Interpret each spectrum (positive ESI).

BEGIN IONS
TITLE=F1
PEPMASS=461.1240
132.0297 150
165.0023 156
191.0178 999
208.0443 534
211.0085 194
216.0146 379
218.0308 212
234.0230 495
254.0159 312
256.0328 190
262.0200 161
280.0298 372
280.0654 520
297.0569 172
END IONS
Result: Formula candidates: C18H25N2O10S+ (100% of fragment height). RT 192 s.

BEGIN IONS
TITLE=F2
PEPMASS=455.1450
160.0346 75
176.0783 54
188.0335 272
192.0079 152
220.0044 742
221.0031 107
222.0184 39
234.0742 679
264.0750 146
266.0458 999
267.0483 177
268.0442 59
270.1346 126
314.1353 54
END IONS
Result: No confident match or formula. RT 195 s.

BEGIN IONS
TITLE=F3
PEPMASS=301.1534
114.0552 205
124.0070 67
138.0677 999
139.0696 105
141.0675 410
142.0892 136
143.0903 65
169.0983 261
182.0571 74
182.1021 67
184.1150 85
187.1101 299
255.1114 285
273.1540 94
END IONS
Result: Precursor loses C2H6O to 255.1114. RT 209 s.

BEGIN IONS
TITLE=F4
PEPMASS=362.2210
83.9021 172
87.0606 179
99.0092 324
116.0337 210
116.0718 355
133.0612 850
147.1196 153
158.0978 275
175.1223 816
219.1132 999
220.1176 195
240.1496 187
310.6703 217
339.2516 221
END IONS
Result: Small ions: 158.0978 C11H12N+, 116.0718 C5H10NO2+, 116.0337 C4H6NO3+, 99.0092 C4H3O3+. RT 209 s.

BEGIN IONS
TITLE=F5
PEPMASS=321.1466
118.0654 180 C8H8N+
130.0642 176
132.0817 274 C9H10N+ (loss of C7H11NO5)
144.0821 144 C10H10N+ (loss of C6H11NO5)
146.0619 628 C9H8NO+ (loss of C7H13NO4)
147.0626 84
158.0590 84
159.0933 765 C10H11N2+ (loss of C6H10O5)
169.0771 69 C11H9N2+ (loss of C5H12O5)
170.0649 137
185.0739 261 C11H9N2O+ (loss of C5H12O4)
188.0732 999 C11H10NO2+ (loss of C5H11NO3)
189.0735 133
231.0819 74
END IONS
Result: Best ion formula, uncertain: C16H21N2O5+. RT 209 s.

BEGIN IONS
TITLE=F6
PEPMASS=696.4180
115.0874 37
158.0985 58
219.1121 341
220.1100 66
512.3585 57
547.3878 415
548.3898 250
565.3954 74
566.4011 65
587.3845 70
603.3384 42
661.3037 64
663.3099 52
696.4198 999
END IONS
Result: Small ions: 158.0985 C11H12N+, 115.0874 C5H11N2O+. RT 214 s.

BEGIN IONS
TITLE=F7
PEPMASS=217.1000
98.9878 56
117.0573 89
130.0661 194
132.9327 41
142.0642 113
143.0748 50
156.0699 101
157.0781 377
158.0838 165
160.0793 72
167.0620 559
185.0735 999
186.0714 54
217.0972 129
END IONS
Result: Precursor loses CH4O to 185.0735. Small ions: 130.0661 C9H8N+. Possible markers: 130.0661 (indole methylene). RT 215 s.

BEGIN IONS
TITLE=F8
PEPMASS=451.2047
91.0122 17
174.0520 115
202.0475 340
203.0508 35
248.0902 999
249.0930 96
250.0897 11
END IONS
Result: Formula candidates: C26H31N2O3S+ (95% of fragment height). RT 222 s.

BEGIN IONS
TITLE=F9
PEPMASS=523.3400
87.0543 268
88.0371 270
129.1026 143 C6H13N2O+
133.0615 999 C4H9N2O3+
213.1673 145 C16H21+
248.1006 150
309.2585 129
319.2443 112
333.0674 197
337.2487 208
355.2647 166
356.1829 114
452.2769 125
470.2850 131
END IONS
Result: Likely formula C28H46N2O7 ([M+H]+, ion C28H47N2O7+). RT 224 s.
Chance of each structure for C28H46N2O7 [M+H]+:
CC(CCC(=O)NC(CC(N)=O)C(=O)O)C1C(O)CC2C3C(O)CC4CC(O)CCC4(C)C3CCC21C (in silico) (0.07)
Asn-aMCA, CC(CCC(=O)NC(CC(N)=O)C(=O)O)C1CCC2C3C(O)C(O)C4CC(O)CCC4(C)C3CCC12C (in silico) (0.05)
none of these (0.88)

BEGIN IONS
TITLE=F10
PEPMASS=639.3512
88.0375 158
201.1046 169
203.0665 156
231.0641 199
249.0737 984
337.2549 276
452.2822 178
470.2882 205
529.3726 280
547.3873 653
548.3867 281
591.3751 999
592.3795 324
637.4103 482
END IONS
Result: Best ion formula, uncertain: C32H51N2O11+. Some main peaks are unassigned, so the spectrum may be mixed. RT 229 s.

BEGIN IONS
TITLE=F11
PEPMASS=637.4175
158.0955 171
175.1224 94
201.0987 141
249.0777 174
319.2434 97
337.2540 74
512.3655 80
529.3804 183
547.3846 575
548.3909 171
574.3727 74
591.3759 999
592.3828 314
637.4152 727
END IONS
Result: Precursor loses C2H6O to 591.3759. RT 230 s.

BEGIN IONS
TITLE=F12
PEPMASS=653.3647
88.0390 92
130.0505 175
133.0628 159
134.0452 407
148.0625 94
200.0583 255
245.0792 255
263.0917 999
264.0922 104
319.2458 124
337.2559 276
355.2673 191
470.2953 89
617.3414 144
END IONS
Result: Small ions: 88.0390 C3H6NO2+. RT 231 s.

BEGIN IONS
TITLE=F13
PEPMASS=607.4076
110.0711 40 C5H8N3+
116.0728 22 C5H10NO2+
156.0731 28
158.0949 99
175.1206 117 C6H15N4O2+
219.1113 28 C7H15N4O4+
337.2564 29 C24H33O+
471.3395 29 C27H43N4O3+ (loss of C5H12O4)
512.3585 30 C28H50NO7+ (loss of C4H5N3)
547.3875 107 C30H51N4O5+ (loss of C2H4O2)
548.3825 53
604.3633 33
605.3975 45
607.4075 999 C32H55N4O7+ precursor
END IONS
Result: Likely formula C32H54N4O7 ([M+H]+, ion C32H55N4O7+). RT 254 s.
Chance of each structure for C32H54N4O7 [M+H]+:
CC(=O)OC1CC2C(C(O)CC3CC(O)CCC32C)C2CCC(C(C)CCC(=O)NC(CCCN=C(N)N)C(=O)O)C12C (in silico) (0.08)
CC(=O)OC1CC2CC(O)CCC2(C)C2CC(O)C3(C)C(C(C)CCC(=O)NC(CCCN=C(N)N)C(=O)O)CCC3C12 (in silico) (0.06)
none of these (0.86)

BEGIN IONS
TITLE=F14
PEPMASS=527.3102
134.0461 227 C4H8NO4+
140.0307 73
159.1172 57 C12H15+
161.1338 60 C12H17+
199.1496 122 C15H19+
211.1488 51
227.1427 53
337.2605 86 C17H37O6+ (loss of C11H7N2Na)
338.2547 81 C16H36NO6+ (loss of C12H8NNa)
355.2641 53
421.1330 52
431.2839 110
524.3007 65
527.3087 999 C28H44N2NaO6+ precursor
END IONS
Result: Best ion formula, uncertain: C28H44N2NaO6+. This ion alone may not settle the call. RT 255 s.

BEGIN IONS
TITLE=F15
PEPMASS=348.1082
119.0538 90
121.0328 76
133.9582 57
145.1092 57
155.0413 76
158.0577 69 C8H9NNaO+ (loss of C7H10O6)
200.0687 88 C10H11NNaO2+ (loss of C5H8O5)
222.0096 78
222.1232 93
230.0818 963
230.2448 81
234.0530 57
248.0488 62
348.1059 999 C15H19NNaO7+ precursor
END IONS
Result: Best ion formula, uncertain: C15H19NNaO7+. This ion alone may not settle the call. RT 267 s.

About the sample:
MS platform: maXis
Run type: standard
Material: synthetic conjugated bile acid mixture (bile acids CA, CDCA, DCA, HDCA, UDCA, muricholic acids with amino acids)
Method: maXis Q-ToF LC-MS/MS
Study: Synthetic Conjugated Bile Acid Mixtures qtof
MassIVE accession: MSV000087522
